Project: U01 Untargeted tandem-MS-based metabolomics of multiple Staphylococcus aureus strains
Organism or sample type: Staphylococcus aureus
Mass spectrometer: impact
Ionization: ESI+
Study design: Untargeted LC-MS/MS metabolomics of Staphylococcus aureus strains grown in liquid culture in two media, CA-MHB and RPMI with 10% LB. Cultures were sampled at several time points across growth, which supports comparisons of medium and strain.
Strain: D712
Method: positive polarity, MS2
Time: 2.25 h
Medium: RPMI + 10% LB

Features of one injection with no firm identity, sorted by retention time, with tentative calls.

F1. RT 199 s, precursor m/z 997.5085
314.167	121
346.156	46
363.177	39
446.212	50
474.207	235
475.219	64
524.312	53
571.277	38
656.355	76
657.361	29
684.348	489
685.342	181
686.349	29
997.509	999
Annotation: Ion C46H69N12O13+, likely [M+H]+ of C46H68N12O13; structure open. (p = 0.72).
Chance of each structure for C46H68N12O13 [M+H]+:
8% CC(C)CC(NC(=O)C1CCCN1C(=O)C(CCC(N)=O)NC(=O)C(Cc1cnc[nH]1)NC(=O)C1CCCN1C(=O)C1CCC(=O)N1)C(=O)N1CCCC1C(=O)N1CCCC1C(=O)NC(C(=O)O)C(C)O (in silico)
3% CCC(C)C(NC(=O)C1CCCN1C(=O)C(CCC(N)=O)NC(=O)C(Cc1cnc[nH]1)NC(=O)C1CCCN1C(=O)C1CCC(=O)N1)C(=O)N1CCCC1C(=O)N1CCCC1C(=O)NC(C(=O)O)C(C)O (in silico)
89% none of these

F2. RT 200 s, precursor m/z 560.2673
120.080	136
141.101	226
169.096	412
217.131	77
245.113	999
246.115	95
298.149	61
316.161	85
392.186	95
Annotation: Likely CC(N)C(=O)N1CCCC1C(=O)NC(Cc1ccccc1)C(=O)N1CCCC1C(=O)NC(CCC(=O)O)C(=O)O or a close isomer (C27H37N5O8, [M+H]+). Class: Polypeptides. (p = 0.76).
Chance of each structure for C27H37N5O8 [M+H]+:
76% CC(N)C(=O)N1CCCC1C(=O)NC(Cc1ccccc1)C(=O)N1CCCC1C(=O)NC(CCC(=O)O)C(=O)O
24% none of these
Peak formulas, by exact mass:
m/z 120.080 C8H10N+
m/z 141.101 C7H13N2O+
m/z 169.096 C8H13N2O2+
m/z 245.113 C10H17N2O5+
m/z 316.161 C12H22N5O5+
m/z 392.186 C24H26NO4+

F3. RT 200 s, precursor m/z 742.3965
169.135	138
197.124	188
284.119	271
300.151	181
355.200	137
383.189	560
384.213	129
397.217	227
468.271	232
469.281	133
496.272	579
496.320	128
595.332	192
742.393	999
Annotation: Ion C33H56N7O12+, likely [M+H]+ of C33H55N7O12; structure open. This scan alone may not settle the call. (p = 0.79).
Chance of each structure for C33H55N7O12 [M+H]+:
39% CCC(C)C(NC(=O)C(CCC(=O)O)NC(=O)CNC(=O)C1CCCN1C(=O)C(N)C(C)C)C(=O)NC(C(=O)NC(CCC(=O)O)C(=O)O)C(C)C
61% none of these
Peak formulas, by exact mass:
m/z 197.124 C5H17N4O4+
m/z 355.200 C21H27N2O3+
m/z 595.332 C29H47N4O9+
m/z 742.393 C33H56N7O12+ precursor

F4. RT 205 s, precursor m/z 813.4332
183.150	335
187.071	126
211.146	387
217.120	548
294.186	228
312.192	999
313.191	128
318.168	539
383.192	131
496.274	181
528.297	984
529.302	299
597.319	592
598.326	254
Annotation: Ion C36H61N8O13+, likely [M+H]+ of C36H60N8O13; structure open. (p = 0.81).
Peak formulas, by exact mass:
m/z 183.150 C10H19N2O+
m/z 211.146 C16H19+

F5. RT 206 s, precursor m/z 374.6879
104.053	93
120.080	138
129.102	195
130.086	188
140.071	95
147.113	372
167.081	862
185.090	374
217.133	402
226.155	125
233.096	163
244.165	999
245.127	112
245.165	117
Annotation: Fragments with one fitting formula: 129.102 C6H13N2O+, 120.080 C8H10N+.

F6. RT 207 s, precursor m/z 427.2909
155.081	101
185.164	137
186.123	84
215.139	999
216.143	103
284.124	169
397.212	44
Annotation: Ion C21H39N4O5+, likely [M+H]+ of C21H38N4O5; structure open. Class: Polypeptides. (p = 0.89).
Chance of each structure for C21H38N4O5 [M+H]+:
17% CC(C)CC(NC(=O)C(N)C(C)C)C(=O)N1CCCC1C(=O)NC(C(=O)O)C(C)C
9% CCC(C)C(NC(=O)C(N)C(C)C)C(=O)N1CCCC1C(=O)NC(C(=O)O)C(C)C (in silico)
74% none of these
Peak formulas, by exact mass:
m/z 155.081 C7H11N2O2+
m/z 185.164 C10H21N2O+
m/z 186.123 C8H16N3O2+
m/z 215.139 C10H19N2O3+
m/z 284.124 C12H18N3O5+

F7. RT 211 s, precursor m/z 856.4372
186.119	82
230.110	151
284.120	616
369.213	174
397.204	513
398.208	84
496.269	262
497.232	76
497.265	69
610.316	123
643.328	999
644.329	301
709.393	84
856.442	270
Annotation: Ion C37H62N9O14+, likely [M+H]+ of C37H61N9O14; structure open. (p = 0.84).
Chance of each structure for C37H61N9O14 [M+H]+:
7% CCC(C)C(NC(=O)C(CCC(=O)O)NC(=O)CNC(=O)C1CCCN1C(=O)C(NC(=O)C(N)CC(N)=O)C(C)C)C(=O)NC(C(=O)NC(CCC(=O)O)C(=O)O)C(C)C (in silico)
4% CC(C)CC(NC(=O)C(CCC(=O)O)NC(=O)CNC(=O)C1CCCN1C(=O)C(NC(=O)C(N)CC(N)=O)C(C)C)C(=O)NC(C(=O)NC(CCC(=O)O)C(=O)O)C(C)C (in silico)
89% none of these

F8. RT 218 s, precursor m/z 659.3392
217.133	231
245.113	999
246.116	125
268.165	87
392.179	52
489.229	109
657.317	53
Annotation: Likely CC(NC(=O)C(N)C(C)C)C(=O)N1CCCC1C(=O)NC(Cc1ccccc1)C(=O)N1CCCC1C(=O)NC(CCC(=O)O)C(=O)O or a close isomer (C32H46N6O9, [M+H]+). Class: Carboxylic acids and derivatives. (p = 0.80).
Chance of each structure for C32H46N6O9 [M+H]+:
80% CC(NC(=O)C(N)C(C)C)C(=O)N1CCCC1C(=O)NC(Cc1ccccc1)C(=O)N1CCCC1C(=O)NC(CCC(=O)O)C(=O)O
20% none of these
Peak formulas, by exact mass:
m/z 217.133 C13H17N2O+
m/z 268.165 C13H22N3O3+

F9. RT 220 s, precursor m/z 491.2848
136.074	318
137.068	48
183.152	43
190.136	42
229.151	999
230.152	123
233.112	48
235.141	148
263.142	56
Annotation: The ion is C25H39N4O6+. Much of the strong signal is not assigned to this ion.

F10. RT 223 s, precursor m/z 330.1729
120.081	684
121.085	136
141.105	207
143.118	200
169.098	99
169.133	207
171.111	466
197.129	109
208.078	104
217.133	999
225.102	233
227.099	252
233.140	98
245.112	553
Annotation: Fragments with one fitting formula: 143.118 C7H15N2O+, 120.081 C8H10N+.

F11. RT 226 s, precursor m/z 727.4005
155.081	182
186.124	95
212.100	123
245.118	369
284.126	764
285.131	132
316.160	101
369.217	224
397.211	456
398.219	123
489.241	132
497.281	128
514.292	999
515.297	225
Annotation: Tentative composition C32H55N8O11+. (p = 0.88).
Peak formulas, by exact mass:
m/z 155.081 C7H11N2O2+
m/z 186.124 C8H16N3O2+

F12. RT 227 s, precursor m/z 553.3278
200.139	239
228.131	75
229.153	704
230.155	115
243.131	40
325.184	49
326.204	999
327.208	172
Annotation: Tentatively CCC(C)C(NC(=O)C(N)CC(N)=O)C(=O)N1CCCC1C(=O)N1CCCC1C(=O)NC(CC(C)C)C(=O)O or a related isomer (C26H44N6O7, [M+H]+). Class: Polypeptides. (p = 0.52).
Chance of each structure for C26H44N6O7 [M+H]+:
30% CCC(C)C(NC(=O)C(N)CC(N)=O)C(=O)N1CCCC1C(=O)N1CCCC1C(=O)NC(CC(C)C)C(=O)O
10% CCC(C)C(NC(=O)C1CCCN1C(=O)C1CCCN1C(=O)C(NC(=O)C(N)CC(N)=O)C(C)CC)C(=O)O (in silico)
60% none of these
Peak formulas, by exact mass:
m/z 200.139 C9H18N3O2+
m/z 229.153 C11H21N2O3+
m/z 325.184 C15H25N4O4+

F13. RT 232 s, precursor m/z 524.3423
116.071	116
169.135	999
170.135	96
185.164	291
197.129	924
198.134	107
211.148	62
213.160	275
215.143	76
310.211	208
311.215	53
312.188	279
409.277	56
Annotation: Ion C26H46N5O6+, likely [M+H]+ of C26H45N5O6; structure open. Class: Polypeptides. (p = 1.00).
Chance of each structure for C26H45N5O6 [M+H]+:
45% CC(C)CC(NC(=O)C(N)C(C)C)C(=O)N1CCCC1C(=O)NC(C(=O)N1CCCC1C(=O)O)C(C)C
5% CCC(C)C(NC(=O)C(N)C(C)C)C(=O)N1CCCC1C(=O)NC(C(=O)N1CCCC1C(=O)O)C(C)C (in silico)
50% none of these
Peak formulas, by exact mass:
m/z 116.071 C5H10NO2+
m/z 185.164 C10H21N2O+
m/z 197.129 C10H17N2O2+
m/z 211.148 C16H19+
m/z 213.160 C11H21N2O2+
m/z 215.143 C15H19O+
m/z 310.211 C16H28N3O3+
m/z 409.277 C21H37N4O4+

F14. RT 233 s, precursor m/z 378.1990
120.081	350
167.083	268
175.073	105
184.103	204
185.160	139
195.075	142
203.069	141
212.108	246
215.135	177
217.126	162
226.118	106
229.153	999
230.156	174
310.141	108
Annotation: Tentative composition C19H28N3O5+. This scan alone may not settle the call. (p = 0.69).
Peak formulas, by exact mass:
m/z 120.081 C8H10N+
m/z 195.075 C9H11N2O3+
m/z 203.069 C12H11O3+
m/z 226.118 C10H16N3O3+
m/z 229.153 C11H21N2O3+

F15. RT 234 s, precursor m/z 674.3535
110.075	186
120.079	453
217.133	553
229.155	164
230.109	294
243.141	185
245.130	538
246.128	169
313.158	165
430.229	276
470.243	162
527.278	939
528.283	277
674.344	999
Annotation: Tentatively CC(C)C(NC(=O)C(CO)NC(=O)C(CCC(N)=O)NC(=O)C1CCCN1C(=O)C1CCCN1C(=O)C(N)Cc1ccccc1)C(=O)O or a related isomer (C32H47N7O9, [M+H]+). This scan alone may not settle the call. (p = 0.60).
Chance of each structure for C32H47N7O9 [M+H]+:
60% CC(C)C(NC(=O)C(CO)NC(=O)C(CCC(N)=O)NC(=O)C1CCCN1C(=O)C1CCCN1C(=O)C(N)Cc1ccccc1)C(=O)O
40% none of these
Peak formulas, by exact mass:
m/z 120.079 C8H10N+
m/z 217.133 C13H17N2O+
m/z 229.155 C11H21N2O3+
m/z 245.130 C19H17+
m/z 674.344 C32H48N7O9+ precursor

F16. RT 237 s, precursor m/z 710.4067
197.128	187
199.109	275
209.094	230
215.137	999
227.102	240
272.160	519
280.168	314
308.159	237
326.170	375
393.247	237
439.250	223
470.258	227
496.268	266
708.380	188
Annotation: Tentatively CC(C)CC(NC(=O)C(NC(=O)C1CCCN1C(=O)C(N)CCC(=O)O)C(C)C)C(=O)NCC(=O)N1CCCC1C(=O)NC(C(=O)O)C(C)C or a related isomer (C33H55N7O10, [M+H]+). (p = 0.63).
Chance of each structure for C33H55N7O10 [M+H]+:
63% CC(C)CC(NC(=O)C(NC(=O)C1CCCN1C(=O)C(N)CCC(=O)O)C(C)C)C(=O)NCC(=O)N1CCCC1C(=O)NC(C(=O)O)C(C)C
37% none of these
Peak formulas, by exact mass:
m/z 197.128 C10H17N2O2+
m/z 209.094 C15H13O+
m/z 215.137 C10H19N2O3+
m/z 280.168 C19H22NO+
m/z 496.268 C18H38N7O9+

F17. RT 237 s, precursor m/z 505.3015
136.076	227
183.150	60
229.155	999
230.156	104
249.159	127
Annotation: Tentatively CCC(C)C(NC(=O)C1CCCN1C(=O)C(NC(=O)C(N)Cc1ccc(O)cc1)C(C)CC)C(=O)O or a related isomer (C26H40N4O6, [M+H]+). (p = 0.53).
Chance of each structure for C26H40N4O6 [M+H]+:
38% CCC(C)C(NC(=O)C1CCCN1C(=O)C(NC(=O)C(N)Cc1ccc(O)cc1)C(C)CC)C(=O)O
3% CCC(C)C(NC(=O)C1CCCN1C(=O)C(CC(C)C)NC(=O)C(N)Cc1ccc(O)cc1)C(=O)O (in silico)
3% CCC(C)C(NC(=O)C(N)Cc1ccc(O)cc1)C(=O)N1CCCC1C(=O)NC(CC(C)C)C(=O)O (in silico)
56% none of these
Peak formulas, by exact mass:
m/z 136.076 C8H10NO+
m/z 183.150 C10H19N2O+
m/z 229.155 C11H21N2O3+
m/z 249.159 C14H21N2O2+

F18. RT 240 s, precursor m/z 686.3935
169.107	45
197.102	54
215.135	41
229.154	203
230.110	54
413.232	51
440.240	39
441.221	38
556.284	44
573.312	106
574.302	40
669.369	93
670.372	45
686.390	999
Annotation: Tentatively CCC(C)C(NC(=O)C1CCCN1C(=O)C(Cc1ccccc1)NC(=O)C1CCCN1C(=O)CNC(=O)C(N)CCCNC(=N)N)C(=O)O or a related isomer (C33H51N9O7, [M+H]+). Class: Polypeptides. (p = 0.60).
Chance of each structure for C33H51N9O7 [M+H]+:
60% CCC(C)C(NC(=O)C1CCCN1C(=O)C(Cc1ccccc1)NC(=O)C1CCCN1C(=O)CNC(=O)C(N)CCCNC(=N)N)C(=O)O
3% CC(C)CC(NC(=O)C1CCCN1C(=O)C(Cc1ccccc1)NC(=O)C1CCCN1C(=O)CNC(=O)C(N)CCCNC(=N)N)C(=O)O (in silico)
37% none of these
Peak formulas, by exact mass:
m/z 169.107 C7H13N4O+
m/z 229.154 C11H21N2O3+
m/z 669.369 C33H49N8O7+ loss of NH3
m/z 686.390 C33H52N9O7+ precursor

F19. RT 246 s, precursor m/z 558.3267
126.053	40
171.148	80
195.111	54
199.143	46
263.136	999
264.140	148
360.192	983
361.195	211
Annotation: Likely CC(C)C(N)C(=O)NC(C(=O)N1CCCC1C(=O)N1CCCC1C(=O)NC(Cc1ccccc1)C(=O)O)C(C)C or a close isomer (C29H43N5O6, [M+H]+). Class: Polypeptides. (p = 0.79).
Chance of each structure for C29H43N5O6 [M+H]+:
79% CC(C)C(N)C(=O)NC(C(=O)N1CCCC1C(=O)N1CCCC1C(=O)NC(Cc1ccccc1)C(=O)O)C(C)C
21% none of these
Peak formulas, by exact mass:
m/z 126.053 C6H8NO2+
m/z 171.148 C9H19N2O+
m/z 195.111 C10H15N2O2+
m/z 199.143 C10H19N2O2+
m/z 360.192 C19H26N3O4+

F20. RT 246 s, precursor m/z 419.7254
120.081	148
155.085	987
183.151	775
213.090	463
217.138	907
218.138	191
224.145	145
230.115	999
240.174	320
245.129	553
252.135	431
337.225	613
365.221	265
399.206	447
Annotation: Fragments with one fitting formula: 155.085 C12H11+, 120.081 C8H10N+.

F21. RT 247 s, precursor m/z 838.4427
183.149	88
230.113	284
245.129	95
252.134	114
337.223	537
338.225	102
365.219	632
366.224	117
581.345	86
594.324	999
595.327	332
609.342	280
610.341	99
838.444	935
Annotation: Tentatively CCC(C)C(NC(=O)C1CCCN1C(=O)CNC(=O)C1CCCN1C(=O)C(Cc1ccccc1)NC(=O)C1CCCN1)C(=O)N1CCCC1C(=O)NC(CC(N)=O)C(=O)O or a related isomer (C41H59N9O10, [M+H]+). (p = 0.52).
Chance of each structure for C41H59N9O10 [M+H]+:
52% CCC(C)C(NC(=O)C1CCCN1C(=O)CNC(=O)C1CCCN1C(=O)C(Cc1ccccc1)NC(=O)C1CCCN1)C(=O)N1CCCC1C(=O)NC(CC(N)=O)C(=O)O
5% CC(C)CC(NC(=O)C1CCCN1C(=O)CNC(=O)C1CCCN1C(=O)C(Cc1ccccc1)NC(=O)C1CCCN1)C(=O)N1CCCC1C(=O)NC(CC(N)=O)C(=O)O (in silico)
43% none of these
Peak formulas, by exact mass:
m/z 183.149 C10H19N2O+
m/z 252.134 C12H18N3O3+
m/z 838.444 C41H60N9O10+ precursor

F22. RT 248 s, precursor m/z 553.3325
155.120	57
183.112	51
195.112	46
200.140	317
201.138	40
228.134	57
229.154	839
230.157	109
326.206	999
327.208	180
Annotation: Tentatively CCC(C)C(NC(=O)C(N)CC(N)=O)C(=O)N1CCCC1C(=O)N1CCCC1C(=O)NC(CC(C)C)C(=O)O or a related isomer (C26H44N6O7, [M+H]+). Class: Polypeptides. (p = 0.52).
Chance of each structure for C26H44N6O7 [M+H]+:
30% CCC(C)C(NC(=O)C(N)CC(N)=O)C(=O)N1CCCC1C(=O)N1CCCC1C(=O)NC(CC(C)C)C(=O)O
10% CCC(C)C(NC(=O)C1CCCN1C(=O)C1CCCN1C(=O)C(NC(=O)C(N)CC(N)=O)C(C)CC)C(=O)O (in silico)
60% none of these
Peak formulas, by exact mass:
m/z 183.112 C9H15N2O2+
m/z 195.112 C10H15N2O2+
m/z 201.138 C13H17N2+
m/z 228.134 C10H18N3O3+
m/z 229.154 C11H21N2O3+
m/z 326.206 C16H28N3O4+

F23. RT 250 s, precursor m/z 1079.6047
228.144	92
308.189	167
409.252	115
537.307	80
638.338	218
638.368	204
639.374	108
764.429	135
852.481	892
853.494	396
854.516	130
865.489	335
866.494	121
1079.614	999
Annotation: Ion C49H83N12O15+, likely [M+H]+ of C49H82N12O15; structure open. Class: Polypeptides. This scan alone may not settle the call. (p = 0.90).
Chance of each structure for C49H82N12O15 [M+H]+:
28% CCC(C)C(NC(=O)C(N)CC(N)=O)C(=O)N1CCCC1C(=O)N1CCCC1C(=O)NC(CC(C)C)C(=O)NC(C(=O)NC(CCC(N)=O)C(=O)NC(C(=O)N1CCCC1C(=O)NC(C(=O)O)C(C)C)C(C)O)C(C)O
72% none of these
Peak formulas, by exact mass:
m/z 228.144 C9H18N5O2+
m/z 308.189 C11H26N5O5+
m/z 1079.614 C49H83N12O15+ precursor

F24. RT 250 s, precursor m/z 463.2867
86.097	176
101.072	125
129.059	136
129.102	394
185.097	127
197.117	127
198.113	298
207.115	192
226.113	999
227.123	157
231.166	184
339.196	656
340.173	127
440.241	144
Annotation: Fragments with one fitting formula: 86.097 C5H12N+.

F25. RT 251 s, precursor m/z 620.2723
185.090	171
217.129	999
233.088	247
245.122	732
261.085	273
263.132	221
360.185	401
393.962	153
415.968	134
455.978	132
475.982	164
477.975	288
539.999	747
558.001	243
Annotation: Ion C29H42N5O8S+, likely [M+H]+ of C29H41N5O8S; structure open. This scan alone may not settle the call. (p = 0.89).
Chance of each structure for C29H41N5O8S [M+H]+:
10% CSCCC(NC(=O)C(N)CCC(=O)O)C(=O)N1CCCC1C(=O)NC(Cc1ccccc1)C(=O)N1CCCC1C(=O)O (in silico)
90% none of these
Peak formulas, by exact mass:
m/z 217.129 C8H17N4O3+
m/z 233.088 C7H13N4O5+

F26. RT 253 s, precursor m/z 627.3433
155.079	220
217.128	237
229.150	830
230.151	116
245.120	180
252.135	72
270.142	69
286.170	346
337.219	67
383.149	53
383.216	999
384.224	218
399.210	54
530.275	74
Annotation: Tentative composition C32H47N6O7+. This scan alone may not settle the call. (p = 0.68).
Chance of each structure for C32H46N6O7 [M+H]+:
24% Isoleucine, L-prolyl-phenylalanyl-prolylglycyl-prolyl-, CCC(C)C(NC(=O)C1CCCN1C(=O)CNC(=O)C1CCCN1C(=O)C(Cc1ccccc1)NC(=O)C1CCCN1)C(=O)O
76% none of these
Peak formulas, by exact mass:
m/z 217.128 C8H17N4O3+
m/z 286.170 C8H24N5O6+
m/z 383.149 C22H23O6+
m/z 530.275 C30H36N5O4+ loss of C2H11NO3

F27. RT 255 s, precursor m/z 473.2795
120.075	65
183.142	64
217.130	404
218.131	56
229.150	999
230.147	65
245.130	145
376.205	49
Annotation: Tentative composition C25H37N4O5+. This scan alone may not settle the call. Much of the strong signal is not assigned to this ion.

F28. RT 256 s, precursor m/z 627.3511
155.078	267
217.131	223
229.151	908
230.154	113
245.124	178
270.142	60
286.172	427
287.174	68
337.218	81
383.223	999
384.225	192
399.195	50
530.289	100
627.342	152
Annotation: Likely Isoleucine, L-prolyl-phenylalanyl-prolylglycyl-prolyl-, CCC(C)C(NC(=O)C1CCCN1C(=O)CNC(=O)C1CCCN1C(=O)C(Cc1ccccc1)NC(=O)C1CCCN1)C(=O)O or a close isomer (C32H46N6O7, [M+H]+). Class: Polypeptides. (p = 0.71).
Chance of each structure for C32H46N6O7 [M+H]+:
71% Isoleucine, L-prolyl-phenylalanyl-prolylglycyl-prolyl-, CCC(C)C(NC(=O)C1CCCN1C(=O)CNC(=O)C1CCCN1C(=O)C(Cc1ccccc1)NC(=O)C1CCCN1)C(=O)O
3% CC(C)CC(NC(=O)C1CCCN1C(=O)CNC(=O)C1CCCN1C(=O)C(Cc1ccccc1)NC(=O)C1CCCN1)C(=O)O (in silico)
26% none of these
Peak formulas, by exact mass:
m/z 245.124 C9H17N4O4+
m/z 270.142 C12H20N3O4+
m/z 286.172 C8H24N5O6+
m/z 383.223 C13H31N6O7+
m/z 399.195 C16H27N6O6+
m/z 627.342 C32H47N6O7+ precursor

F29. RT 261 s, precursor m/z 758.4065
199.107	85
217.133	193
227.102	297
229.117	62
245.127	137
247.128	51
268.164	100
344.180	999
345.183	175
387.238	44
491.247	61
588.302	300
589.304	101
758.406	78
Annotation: Ion C37H56N7O10+, likely [M+H]+ of C37H55N7O10; structure open. Class: Carboxylic acids and derivatives. (p = 0.88).
Chance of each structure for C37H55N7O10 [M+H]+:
22% CC(NC(=O)C(N)C(C)C)C(=O)N1CCCC1C(=O)NC(Cc1ccccc1)C(=O)N1CCCC1C(=O)NC(CCC(=O)O)C(=O)NC(C(=O)O)C(C)C (in silico)
78% none of these
Peak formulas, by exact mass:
m/z 199.107 C9H15N2O3+
m/z 217.133 C13H17N2O+
m/z 245.127 C14H17N2O2+
m/z 268.164 C13H22N3O3+
m/z 758.406 C37H56N7O10+ precursor
